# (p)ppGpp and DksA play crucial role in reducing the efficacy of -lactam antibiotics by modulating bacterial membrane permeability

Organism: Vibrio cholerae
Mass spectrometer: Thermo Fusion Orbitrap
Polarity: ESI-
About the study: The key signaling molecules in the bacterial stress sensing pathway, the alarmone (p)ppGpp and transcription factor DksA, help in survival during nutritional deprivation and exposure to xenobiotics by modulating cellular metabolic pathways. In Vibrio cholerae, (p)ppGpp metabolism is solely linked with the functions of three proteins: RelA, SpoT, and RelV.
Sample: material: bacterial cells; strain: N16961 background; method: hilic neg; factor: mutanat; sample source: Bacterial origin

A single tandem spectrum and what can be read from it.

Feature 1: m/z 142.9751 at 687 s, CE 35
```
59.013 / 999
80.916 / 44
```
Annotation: Best ion formula, uncertain: C2H4ClO5-. This ion alone may not settle the call. The spectrum may be mixed.
